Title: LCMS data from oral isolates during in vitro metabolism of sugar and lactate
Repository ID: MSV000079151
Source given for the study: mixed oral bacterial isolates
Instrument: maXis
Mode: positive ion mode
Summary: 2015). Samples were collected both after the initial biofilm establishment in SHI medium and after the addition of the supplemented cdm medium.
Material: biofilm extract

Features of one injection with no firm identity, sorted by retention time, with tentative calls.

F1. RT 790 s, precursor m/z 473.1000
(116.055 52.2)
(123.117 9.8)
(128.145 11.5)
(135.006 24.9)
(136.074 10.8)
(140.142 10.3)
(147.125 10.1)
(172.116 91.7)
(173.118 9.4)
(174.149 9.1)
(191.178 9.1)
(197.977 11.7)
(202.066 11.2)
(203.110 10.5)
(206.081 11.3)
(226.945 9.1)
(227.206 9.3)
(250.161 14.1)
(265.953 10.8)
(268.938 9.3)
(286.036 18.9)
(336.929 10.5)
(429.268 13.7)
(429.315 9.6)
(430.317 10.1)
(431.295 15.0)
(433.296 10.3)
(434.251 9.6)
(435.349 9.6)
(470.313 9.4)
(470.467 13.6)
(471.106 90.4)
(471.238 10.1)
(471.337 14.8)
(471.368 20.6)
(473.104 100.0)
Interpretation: Small ions: 147.125 C5H15N4O+, 140.142 C9H18N+.

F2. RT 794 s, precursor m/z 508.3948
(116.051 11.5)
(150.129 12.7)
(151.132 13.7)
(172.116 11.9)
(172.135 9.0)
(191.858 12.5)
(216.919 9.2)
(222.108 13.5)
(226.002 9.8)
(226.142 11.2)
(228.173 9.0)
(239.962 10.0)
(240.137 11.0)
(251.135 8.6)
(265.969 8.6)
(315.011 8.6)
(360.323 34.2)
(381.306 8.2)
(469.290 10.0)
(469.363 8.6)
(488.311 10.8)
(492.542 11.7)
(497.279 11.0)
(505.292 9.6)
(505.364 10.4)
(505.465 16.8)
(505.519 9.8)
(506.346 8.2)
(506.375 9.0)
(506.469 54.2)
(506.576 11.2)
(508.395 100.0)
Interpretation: Small ions: 172.135 C9H18NO2+, 150.129 C10H16N+.

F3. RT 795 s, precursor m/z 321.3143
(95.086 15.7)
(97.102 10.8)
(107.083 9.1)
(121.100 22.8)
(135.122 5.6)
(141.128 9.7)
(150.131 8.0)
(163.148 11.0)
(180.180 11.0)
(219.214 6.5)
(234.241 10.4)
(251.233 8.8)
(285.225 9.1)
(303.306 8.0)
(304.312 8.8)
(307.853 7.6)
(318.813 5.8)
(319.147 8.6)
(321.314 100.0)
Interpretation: Best ion formula, uncertain: C22H41O+. This ion alone may not settle the call.

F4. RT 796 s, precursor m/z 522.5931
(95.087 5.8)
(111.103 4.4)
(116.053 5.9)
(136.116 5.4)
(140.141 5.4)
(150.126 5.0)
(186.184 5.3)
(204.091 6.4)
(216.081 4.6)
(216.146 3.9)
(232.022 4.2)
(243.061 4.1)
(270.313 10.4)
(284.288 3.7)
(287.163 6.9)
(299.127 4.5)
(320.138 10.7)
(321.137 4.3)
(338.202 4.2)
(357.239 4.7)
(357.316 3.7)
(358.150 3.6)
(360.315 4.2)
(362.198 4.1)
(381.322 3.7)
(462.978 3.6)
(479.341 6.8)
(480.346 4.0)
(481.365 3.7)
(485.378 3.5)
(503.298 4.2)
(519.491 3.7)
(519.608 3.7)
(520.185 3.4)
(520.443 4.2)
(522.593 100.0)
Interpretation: Best ion formula, uncertain: C36H76N+. This scan alone may not settle the call.

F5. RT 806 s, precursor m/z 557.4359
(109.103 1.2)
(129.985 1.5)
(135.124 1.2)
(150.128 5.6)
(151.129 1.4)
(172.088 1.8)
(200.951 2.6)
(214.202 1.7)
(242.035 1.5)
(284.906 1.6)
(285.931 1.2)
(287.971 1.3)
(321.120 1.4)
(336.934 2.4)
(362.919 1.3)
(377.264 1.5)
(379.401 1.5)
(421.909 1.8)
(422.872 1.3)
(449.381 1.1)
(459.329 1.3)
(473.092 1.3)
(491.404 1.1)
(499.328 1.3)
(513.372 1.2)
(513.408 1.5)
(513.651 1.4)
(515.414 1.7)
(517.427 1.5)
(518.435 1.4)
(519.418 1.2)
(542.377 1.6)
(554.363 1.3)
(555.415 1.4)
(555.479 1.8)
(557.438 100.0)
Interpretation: Small ions: 150.128 C10H16N+, 109.103 C8H13+.

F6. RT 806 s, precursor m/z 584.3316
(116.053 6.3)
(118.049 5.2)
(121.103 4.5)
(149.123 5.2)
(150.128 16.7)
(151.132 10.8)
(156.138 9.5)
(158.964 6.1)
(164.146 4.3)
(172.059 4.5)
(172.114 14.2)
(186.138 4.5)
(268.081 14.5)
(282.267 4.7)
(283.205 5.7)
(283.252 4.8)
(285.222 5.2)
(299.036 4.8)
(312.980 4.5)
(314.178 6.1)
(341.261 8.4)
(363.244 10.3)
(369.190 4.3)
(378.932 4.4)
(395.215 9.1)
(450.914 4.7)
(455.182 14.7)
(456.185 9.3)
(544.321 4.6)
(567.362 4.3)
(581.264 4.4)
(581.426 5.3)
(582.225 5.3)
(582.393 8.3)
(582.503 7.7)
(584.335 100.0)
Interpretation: Small ions: 121.103 C9H13+, 118.049 C4H8NO3+.

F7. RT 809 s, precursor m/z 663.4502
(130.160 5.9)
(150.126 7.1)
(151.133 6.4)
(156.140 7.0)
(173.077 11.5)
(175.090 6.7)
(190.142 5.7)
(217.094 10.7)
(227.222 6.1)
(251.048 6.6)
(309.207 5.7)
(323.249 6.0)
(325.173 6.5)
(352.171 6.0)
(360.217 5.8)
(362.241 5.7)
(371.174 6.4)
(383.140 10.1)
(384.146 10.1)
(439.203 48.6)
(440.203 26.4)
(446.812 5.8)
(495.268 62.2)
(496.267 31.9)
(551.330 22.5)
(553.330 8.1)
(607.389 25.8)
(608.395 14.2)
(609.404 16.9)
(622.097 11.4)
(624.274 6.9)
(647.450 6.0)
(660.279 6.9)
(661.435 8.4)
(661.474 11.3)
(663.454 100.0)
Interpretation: Ion C42H64O4P+, likely [M+H]+ of C42H63O4P; structure open. This scan alone may not settle the call.
Ranked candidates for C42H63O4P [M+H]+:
- Tris(2,4-di-tert-butylphenyl)phosphate, CC(C)(C)c1ccc(OP(=O)(Oc2ccc(C(C)(C)C)cc2C(C)(C)C)Oc2ccc(C(C)(C)C)cc2C(C)(C)C)c(C(C)(C)C)c1, p=0.33
- none of these, p=0.67
Annotated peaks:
- 371.174 = C22H28O3P+
- 383.140 = C22H24O4P+
- 439.203 = C26H32O4P+
- 495.268 = C30H40O4P+ (loss of C12H24)
- 551.330 = C34H48O4P+ (loss of C8H16)
- 607.389 = C38H56O4P+ (loss of C4H8)
- 609.404 = C38H58O4P+ (loss of C4H6)
- 663.454 = precursor

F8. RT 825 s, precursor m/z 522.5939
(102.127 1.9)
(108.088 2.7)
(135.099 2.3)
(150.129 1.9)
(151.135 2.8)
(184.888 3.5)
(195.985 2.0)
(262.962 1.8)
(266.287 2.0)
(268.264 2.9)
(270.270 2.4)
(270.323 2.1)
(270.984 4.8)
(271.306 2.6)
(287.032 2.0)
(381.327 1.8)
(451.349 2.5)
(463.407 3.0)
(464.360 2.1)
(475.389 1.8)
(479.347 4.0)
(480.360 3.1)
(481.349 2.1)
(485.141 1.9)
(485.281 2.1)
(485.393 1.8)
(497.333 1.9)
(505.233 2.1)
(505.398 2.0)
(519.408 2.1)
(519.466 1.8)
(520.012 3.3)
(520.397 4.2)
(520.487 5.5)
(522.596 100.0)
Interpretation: Best ion formula, uncertain: C36H76N+. This scan alone may not settle the call.

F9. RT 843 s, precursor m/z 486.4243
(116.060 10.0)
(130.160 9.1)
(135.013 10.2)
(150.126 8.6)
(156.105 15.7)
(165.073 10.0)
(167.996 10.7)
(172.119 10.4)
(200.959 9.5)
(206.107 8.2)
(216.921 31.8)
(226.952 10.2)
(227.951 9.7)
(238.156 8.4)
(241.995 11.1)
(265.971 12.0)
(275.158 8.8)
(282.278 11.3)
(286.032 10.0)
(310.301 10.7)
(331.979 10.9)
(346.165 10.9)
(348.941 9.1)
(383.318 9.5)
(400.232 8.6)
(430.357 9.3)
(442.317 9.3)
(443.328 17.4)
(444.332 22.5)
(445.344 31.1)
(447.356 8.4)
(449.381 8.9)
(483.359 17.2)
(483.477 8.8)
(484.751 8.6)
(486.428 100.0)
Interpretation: Neutral losses: C4H8 to 430.357. Small ions: 130.160 C8H20N+.

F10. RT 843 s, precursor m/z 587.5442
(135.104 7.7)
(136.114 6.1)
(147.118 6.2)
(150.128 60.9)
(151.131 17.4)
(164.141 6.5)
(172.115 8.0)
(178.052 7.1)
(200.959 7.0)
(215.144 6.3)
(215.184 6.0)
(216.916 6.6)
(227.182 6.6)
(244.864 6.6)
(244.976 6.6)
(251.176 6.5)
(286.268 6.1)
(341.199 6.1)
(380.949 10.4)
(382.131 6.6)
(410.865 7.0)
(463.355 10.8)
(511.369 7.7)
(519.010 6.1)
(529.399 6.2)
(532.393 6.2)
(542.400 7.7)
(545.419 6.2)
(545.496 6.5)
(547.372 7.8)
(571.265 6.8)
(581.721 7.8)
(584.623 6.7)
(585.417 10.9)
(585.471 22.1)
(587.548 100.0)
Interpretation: Neutral losses: C3H6 to 545.496. Small ions: 150.128 C10H16N+.

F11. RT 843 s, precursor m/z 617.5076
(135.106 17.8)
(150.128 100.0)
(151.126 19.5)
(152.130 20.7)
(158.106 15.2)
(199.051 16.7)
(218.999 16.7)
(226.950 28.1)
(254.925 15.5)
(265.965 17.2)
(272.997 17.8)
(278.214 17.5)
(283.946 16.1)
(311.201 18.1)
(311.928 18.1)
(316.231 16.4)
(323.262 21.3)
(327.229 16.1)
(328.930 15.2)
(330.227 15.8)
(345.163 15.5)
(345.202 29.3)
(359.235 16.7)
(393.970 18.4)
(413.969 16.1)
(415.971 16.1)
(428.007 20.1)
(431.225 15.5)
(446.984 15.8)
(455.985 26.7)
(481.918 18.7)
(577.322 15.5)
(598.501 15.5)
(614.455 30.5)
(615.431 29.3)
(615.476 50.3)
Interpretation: Small ions: 150.128 C10H16N+.

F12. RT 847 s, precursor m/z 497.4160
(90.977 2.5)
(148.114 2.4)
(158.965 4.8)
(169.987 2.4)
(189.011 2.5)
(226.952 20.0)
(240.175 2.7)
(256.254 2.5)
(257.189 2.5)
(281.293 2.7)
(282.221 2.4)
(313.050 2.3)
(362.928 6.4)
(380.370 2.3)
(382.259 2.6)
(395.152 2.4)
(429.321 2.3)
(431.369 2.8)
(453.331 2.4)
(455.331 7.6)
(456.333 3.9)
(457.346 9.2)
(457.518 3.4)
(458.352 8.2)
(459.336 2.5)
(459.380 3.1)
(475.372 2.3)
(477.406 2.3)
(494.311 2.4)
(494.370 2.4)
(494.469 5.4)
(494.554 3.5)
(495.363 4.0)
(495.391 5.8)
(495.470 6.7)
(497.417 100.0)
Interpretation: Neutral losses: HF to 477.406.

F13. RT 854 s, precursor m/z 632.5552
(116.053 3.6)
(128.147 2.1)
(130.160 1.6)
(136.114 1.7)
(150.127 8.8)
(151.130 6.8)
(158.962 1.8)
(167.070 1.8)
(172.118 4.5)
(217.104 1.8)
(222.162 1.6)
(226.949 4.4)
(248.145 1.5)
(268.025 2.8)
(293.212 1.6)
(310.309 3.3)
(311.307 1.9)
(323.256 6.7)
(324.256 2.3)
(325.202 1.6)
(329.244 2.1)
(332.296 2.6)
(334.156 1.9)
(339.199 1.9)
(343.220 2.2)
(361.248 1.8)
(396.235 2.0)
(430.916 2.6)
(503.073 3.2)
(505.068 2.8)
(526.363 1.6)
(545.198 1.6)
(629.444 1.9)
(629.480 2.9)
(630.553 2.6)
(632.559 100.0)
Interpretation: Best ion formula, uncertain: C38H75NNaO4+. This ion alone may not settle the call.

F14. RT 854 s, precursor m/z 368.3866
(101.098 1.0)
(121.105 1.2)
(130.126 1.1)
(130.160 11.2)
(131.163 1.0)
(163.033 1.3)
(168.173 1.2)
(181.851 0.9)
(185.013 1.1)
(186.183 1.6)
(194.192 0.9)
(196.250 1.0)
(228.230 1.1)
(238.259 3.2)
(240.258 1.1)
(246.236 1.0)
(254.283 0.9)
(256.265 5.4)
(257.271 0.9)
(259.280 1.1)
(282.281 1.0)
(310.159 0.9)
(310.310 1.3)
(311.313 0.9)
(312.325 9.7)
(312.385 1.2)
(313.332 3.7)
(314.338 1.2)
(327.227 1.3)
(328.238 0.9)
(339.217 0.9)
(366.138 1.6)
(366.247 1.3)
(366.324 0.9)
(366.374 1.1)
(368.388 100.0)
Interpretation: Best ion formula, uncertain: C24H50NO+. This scan alone may not settle the call.
Annotated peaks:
- 130.160 = C8H20N+
- 168.173 = C11H22N+
- 186.183 = C11H24NO+ (loss of C13H26)
- 228.230 = C14H30NO+ (loss of C10H20)
- 254.283 = C17H36N+ (loss of C7H14O)
- 256.265 = C16H34NO+ (loss of C8H16)
- 282.281 = C18H36NO+ (loss of C6H14)
- 310.310 = C20H40NO+ (loss of C4H10)
- 312.325 = C20H42NO+ (loss of C4H8)
- 368.388 = precursor

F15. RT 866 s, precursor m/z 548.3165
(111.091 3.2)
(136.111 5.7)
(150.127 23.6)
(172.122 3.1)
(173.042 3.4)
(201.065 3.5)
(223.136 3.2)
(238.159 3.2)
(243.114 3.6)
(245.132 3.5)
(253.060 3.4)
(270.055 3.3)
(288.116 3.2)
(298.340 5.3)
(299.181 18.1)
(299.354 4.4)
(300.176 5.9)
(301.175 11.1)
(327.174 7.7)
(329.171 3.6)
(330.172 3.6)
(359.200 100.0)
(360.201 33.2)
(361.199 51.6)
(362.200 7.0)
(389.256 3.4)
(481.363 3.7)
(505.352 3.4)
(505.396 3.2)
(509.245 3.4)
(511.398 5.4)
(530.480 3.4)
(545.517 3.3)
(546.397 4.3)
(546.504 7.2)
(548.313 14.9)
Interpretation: Formula candidates: C30H47NO6P+ 0.09.

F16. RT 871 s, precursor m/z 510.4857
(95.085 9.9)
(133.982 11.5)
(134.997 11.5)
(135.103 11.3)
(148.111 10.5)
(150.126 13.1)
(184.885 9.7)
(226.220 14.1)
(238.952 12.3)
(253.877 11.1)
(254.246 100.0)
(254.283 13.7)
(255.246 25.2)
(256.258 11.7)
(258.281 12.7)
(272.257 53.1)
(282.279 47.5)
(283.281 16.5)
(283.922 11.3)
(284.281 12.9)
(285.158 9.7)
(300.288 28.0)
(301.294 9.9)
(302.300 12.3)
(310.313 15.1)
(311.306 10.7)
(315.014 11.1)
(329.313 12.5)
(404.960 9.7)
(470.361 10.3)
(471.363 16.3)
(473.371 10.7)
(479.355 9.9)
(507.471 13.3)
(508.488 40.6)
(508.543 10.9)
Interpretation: Best ion formula, uncertain: C32H64NO3+. This scan alone may not settle the call.
Annotated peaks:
- 95.085 = C7H11+
- 148.111 = C10H14N+
- 150.126 = C10H16N+
- 254.246 = C16H32NO+
- 254.283 = C17H36N+
- 258.281 = C16H36NO+
- 272.257 = C16H34NO2+
- 282.279 = C18H36NO+
- 300.288 = C18H38NO2+
- 310.313 = C20H40NO+
